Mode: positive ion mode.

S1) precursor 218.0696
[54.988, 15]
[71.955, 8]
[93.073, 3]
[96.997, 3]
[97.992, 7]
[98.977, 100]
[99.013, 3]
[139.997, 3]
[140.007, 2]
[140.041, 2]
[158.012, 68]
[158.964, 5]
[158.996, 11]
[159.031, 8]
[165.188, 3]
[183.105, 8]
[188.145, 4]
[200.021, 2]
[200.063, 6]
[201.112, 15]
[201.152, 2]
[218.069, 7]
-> Likely calcium adduct ion: CaC7H16NO4+. Eluted at 0.1 min.

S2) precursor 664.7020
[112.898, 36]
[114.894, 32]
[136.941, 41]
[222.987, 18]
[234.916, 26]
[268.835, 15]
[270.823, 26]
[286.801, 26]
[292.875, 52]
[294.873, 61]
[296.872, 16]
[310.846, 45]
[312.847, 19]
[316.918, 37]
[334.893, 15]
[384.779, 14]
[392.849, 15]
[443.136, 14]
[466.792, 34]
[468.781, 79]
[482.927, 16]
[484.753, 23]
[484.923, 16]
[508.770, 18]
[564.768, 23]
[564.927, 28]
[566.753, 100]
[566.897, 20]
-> Reads as inorganic or metal-containing ion. Eluted at 0.4 min.

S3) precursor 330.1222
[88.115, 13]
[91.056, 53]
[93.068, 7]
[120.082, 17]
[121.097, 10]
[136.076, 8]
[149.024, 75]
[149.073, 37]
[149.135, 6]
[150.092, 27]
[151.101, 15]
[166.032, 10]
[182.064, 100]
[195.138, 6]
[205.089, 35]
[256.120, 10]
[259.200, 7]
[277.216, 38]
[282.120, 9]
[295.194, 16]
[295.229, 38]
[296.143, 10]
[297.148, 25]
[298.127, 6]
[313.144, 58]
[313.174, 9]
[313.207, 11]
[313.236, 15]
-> By mass alone: 150.092 C9H12NO+, 121.097 C4H13N2O2+, 120.082 C8H10N+, 91.056 C7H7+. Possible markers: 120.082 (phenylalanine immonium), 91.056 (benzyl or tropylium). No confident formula. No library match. Eluted at 0.5 min.

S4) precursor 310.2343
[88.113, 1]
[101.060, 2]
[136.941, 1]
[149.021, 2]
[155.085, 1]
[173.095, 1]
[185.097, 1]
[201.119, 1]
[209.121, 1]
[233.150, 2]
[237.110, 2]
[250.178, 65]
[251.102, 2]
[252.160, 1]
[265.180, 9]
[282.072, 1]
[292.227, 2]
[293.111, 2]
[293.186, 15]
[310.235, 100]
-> Ion formula probably C16H33NNaO3+. This ion alone may not settle the call. Eluted at 0.5 min.
Annotated peaks: m/z 250.178 C13H25NNaO2+ (loss of C3H8O); m/z 265.180 C14H26NaO3+ (loss of C2H7N); m/z 310.235 C16H33NNaO3+ (precursor)

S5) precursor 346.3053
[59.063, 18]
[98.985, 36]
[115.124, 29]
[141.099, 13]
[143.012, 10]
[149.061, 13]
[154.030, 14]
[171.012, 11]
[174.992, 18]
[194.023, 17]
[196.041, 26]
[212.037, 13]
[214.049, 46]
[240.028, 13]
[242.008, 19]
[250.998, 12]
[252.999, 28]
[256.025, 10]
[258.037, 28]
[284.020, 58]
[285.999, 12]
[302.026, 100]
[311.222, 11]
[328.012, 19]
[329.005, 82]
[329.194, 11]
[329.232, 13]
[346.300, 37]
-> By mass alone: 115.124 C6H15N2+. No confident formula. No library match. Eluted at 0.6 min.

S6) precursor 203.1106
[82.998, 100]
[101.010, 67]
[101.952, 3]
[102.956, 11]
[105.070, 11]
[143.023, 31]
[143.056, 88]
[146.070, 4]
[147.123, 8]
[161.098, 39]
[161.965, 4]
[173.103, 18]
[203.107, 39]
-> No confident formula. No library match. Eluted at 1.0 min.

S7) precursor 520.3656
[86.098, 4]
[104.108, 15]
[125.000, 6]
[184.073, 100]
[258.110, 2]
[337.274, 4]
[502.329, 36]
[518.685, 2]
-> By mass alone: 104.108 C5H14NO+. Ranked ion formulas (unconfirmed): C30H50NO6+ 0.12. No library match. Eluted at 1.2 min.

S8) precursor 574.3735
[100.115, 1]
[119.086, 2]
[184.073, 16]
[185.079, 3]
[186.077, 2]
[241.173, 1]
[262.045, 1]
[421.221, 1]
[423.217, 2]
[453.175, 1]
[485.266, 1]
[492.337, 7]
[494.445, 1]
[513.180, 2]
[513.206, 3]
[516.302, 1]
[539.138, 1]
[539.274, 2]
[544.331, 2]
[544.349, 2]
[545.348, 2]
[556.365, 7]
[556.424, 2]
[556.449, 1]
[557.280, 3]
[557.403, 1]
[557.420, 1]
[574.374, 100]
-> Ion formula probably C30H55NO7P+. What was isolated is the M+2 isotope of that ion. Eluted at 1.7 min.

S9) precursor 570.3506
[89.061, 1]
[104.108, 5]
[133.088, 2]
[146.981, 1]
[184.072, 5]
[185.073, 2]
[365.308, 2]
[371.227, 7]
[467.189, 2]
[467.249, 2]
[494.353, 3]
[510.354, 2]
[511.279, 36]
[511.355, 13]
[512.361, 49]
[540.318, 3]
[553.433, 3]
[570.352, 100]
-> Composition C28H54NNaO7P+; not identified further. Likely class: Glycerophospholipids. Eluted at 1.9 min.
Annotated peaks: m/z 104.108 C5H14NO+; m/z 365.308 C23H41O3+; m/z 511.279 C25H45NaO7P+ (loss of C3H9N); m/z 511.355 C27H53NaO5P+ (loss of CHNO2); m/z 570.352 C28H54NNaO7P+ (precursor)

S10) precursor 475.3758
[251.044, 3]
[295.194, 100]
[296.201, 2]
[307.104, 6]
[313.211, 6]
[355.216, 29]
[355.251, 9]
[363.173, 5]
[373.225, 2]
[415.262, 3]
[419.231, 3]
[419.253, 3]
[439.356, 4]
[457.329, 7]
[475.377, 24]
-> Ion formula probably C28H52NaO4+. This ion alone may not settle the call. Some main peaks are unassigned, so the spectrum may be mixed. Eluted at 2.3 min.

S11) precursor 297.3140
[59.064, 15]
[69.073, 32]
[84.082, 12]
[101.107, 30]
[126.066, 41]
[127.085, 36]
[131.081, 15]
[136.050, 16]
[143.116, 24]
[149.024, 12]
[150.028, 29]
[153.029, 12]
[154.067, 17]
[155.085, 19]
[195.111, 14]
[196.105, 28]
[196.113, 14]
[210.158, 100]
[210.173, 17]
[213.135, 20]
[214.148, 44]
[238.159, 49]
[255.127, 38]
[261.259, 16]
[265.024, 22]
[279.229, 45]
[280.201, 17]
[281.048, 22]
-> By mass alone: 84.082 C5H10N+. No confident formula. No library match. Eluted at 2.7 min.

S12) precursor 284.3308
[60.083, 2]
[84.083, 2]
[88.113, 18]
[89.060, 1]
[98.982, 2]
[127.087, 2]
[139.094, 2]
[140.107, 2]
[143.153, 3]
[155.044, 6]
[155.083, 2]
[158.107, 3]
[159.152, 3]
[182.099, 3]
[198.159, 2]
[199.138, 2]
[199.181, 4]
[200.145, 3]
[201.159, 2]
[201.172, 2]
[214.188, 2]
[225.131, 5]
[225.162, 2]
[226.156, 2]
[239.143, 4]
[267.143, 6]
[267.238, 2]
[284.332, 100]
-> Ion formula probably C19H42N+. Eluted at 2.8 min.

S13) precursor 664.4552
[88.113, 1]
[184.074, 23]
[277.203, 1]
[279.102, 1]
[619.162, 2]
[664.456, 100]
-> Ion formula probably C34H67NO9P+. Likely class: Glycerophospholipids. Eluted at 3.0 min.
Structure candidates for C34H67NO9P [M]+, most likely first: CCCCCCCCCCCCCCCC(=O)OCCC(COP(=O)(O)OCC[N+](C)(C)C)OC(=O)CCCCCCCC=O 0.22; something else 0.78
Annotated peaks: m/z 184.074 C5H15NO4P+; m/z 664.456 C34H67NO9P+ (precursor)

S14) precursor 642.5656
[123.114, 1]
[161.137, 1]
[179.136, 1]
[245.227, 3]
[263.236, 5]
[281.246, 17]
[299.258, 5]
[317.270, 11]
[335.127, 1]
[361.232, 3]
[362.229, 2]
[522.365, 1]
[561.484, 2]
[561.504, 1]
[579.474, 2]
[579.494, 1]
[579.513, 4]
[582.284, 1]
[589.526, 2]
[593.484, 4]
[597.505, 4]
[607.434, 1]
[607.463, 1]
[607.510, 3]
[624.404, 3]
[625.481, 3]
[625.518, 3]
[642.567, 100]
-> Ion formula probably C38H76NO6+. Eluted at 3.1 min.

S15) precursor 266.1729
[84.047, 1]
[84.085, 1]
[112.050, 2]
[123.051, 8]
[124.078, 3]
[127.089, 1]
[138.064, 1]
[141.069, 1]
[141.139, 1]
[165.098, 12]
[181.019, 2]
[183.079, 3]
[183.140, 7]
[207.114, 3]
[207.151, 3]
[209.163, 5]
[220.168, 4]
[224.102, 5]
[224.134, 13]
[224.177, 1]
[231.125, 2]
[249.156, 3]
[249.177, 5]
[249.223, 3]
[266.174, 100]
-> Composition C13H25NNaO3+; not identified further. This ion alone may not settle the call. Eluted at 3.2 min.

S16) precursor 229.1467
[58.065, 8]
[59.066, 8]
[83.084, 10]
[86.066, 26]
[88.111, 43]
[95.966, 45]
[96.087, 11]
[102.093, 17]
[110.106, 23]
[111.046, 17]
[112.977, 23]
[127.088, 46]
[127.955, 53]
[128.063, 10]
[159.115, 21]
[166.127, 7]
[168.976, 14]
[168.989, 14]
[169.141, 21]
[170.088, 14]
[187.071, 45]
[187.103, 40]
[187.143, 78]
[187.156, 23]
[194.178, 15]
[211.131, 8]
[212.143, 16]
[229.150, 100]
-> By mass alone: 58.065 C3H8N+. No confident formula. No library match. Eluted at 3.4 min.

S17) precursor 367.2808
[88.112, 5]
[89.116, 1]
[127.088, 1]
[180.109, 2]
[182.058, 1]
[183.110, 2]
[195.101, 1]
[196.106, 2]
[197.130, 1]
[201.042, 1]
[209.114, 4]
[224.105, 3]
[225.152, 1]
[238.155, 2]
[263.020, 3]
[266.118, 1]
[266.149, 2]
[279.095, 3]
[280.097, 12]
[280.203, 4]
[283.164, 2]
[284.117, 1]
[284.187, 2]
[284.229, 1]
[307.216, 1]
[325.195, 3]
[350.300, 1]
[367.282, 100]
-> By mass alone: 127.088 C6H11N2O+, 88.112 C5H14N+. No confident formula. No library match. Eluted at 3.5 min.

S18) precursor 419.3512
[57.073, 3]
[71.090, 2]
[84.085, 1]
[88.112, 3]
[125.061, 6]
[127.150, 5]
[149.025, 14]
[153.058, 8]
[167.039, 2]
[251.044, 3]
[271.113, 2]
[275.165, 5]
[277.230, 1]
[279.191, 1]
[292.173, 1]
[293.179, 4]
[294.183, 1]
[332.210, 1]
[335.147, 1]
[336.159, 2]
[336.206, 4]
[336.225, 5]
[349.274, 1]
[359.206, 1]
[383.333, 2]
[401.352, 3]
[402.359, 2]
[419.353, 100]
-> Ion formula probably C27H47O3+. Eluted at 3.5 min.

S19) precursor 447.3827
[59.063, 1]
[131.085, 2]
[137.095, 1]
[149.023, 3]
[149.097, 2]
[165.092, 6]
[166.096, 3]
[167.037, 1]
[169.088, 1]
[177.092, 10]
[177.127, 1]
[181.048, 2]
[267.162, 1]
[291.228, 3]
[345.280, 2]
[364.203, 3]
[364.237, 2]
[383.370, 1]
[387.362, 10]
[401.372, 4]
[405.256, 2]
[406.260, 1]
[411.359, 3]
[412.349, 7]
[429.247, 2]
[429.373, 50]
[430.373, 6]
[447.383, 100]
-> Likely formula C29H50O3 ([M+H]+, ion C29H51O3+). This scan alone may not settle the call. Eluted at 4.6 min.
Structure candidates for C29H50O3 [M+H]+, most likely first: Tocopherylquinone, CC1=C(C)C(=O)C(CCC(C)(O)CCCC(C)CCCC(C)CCCC(C)C)=C(C)C1=O 0.42; something else 0.58
Annotated peaks: m/z 165.092 C10H13O2+; m/z 177.092 C11H13O2+; m/z 387.362 C27H47O+ (loss of C2H4O2); m/z 429.373 C29H49O2+ (loss of H2O); m/z 447.383 C29H51O3+ (precursor)

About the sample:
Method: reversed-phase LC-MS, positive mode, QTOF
Run type: pooled QC
Title: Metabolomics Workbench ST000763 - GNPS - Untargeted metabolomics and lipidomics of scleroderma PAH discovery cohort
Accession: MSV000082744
